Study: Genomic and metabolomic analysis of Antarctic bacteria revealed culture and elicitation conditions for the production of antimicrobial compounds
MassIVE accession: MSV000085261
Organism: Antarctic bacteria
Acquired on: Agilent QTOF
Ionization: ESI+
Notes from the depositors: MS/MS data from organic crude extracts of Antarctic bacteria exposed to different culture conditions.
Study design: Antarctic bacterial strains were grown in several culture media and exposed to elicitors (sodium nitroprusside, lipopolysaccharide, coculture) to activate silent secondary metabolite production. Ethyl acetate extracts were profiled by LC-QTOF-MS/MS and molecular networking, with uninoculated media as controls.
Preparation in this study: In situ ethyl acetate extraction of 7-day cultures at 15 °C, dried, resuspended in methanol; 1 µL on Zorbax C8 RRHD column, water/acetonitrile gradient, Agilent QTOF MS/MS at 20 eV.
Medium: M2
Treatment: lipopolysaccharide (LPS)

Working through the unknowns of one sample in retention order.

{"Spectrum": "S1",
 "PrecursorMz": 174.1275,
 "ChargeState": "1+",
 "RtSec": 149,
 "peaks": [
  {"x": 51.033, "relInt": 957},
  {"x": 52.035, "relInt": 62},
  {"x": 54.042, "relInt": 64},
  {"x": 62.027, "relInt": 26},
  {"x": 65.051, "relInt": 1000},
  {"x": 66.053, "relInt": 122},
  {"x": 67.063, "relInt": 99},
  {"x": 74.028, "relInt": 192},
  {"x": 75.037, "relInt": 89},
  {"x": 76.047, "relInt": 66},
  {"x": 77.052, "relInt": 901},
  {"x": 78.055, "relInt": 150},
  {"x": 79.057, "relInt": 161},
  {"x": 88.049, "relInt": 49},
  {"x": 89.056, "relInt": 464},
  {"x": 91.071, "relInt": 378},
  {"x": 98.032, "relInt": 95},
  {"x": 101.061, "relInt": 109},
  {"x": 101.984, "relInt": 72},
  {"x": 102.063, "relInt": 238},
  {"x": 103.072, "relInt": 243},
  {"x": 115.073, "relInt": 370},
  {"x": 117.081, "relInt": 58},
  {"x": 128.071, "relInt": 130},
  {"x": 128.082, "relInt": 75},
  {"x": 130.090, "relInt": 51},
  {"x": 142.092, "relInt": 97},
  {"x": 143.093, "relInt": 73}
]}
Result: The ion is C12H16N+. A better scan would help confirm this. Some main peaks are unassigned, so the spectrum may be mixed.

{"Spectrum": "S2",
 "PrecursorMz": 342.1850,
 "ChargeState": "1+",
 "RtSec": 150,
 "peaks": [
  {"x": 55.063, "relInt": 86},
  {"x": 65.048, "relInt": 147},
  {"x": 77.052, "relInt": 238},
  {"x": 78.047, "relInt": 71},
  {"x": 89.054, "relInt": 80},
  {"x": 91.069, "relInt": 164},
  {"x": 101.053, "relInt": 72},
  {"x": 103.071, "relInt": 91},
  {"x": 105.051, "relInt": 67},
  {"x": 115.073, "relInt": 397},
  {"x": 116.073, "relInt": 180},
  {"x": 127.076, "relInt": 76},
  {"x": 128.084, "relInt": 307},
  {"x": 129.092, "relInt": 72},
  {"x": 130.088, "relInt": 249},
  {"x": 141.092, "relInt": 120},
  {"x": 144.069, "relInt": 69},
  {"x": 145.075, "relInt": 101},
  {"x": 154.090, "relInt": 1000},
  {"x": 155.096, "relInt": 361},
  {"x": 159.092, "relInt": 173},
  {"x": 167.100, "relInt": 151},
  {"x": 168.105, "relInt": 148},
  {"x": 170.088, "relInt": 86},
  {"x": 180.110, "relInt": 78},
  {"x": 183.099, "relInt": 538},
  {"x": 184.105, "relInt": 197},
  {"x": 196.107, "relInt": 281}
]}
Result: By mass alone: 141.092 C8H13O2+, 127.076 C7H11O2+. No confident formula. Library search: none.

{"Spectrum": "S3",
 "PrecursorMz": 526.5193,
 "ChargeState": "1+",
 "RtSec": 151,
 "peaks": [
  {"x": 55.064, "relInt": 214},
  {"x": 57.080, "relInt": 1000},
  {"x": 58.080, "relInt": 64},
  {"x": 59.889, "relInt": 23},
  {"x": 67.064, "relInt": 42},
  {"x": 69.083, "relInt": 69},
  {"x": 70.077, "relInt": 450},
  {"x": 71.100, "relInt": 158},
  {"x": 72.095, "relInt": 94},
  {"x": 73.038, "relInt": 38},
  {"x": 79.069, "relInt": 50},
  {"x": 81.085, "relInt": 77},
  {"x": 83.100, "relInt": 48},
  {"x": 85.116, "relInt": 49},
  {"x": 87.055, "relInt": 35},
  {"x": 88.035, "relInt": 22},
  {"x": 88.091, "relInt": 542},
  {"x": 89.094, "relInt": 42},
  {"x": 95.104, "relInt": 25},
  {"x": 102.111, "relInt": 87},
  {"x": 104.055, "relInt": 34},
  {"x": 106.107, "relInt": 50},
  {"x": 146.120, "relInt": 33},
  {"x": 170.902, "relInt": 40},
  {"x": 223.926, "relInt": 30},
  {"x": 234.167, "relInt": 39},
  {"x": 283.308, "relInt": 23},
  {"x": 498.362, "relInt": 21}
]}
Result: The ion is C33H68NO3+. A better scan would help confirm this. Some main peaks are unassigned, so the spectrum may be mixed.
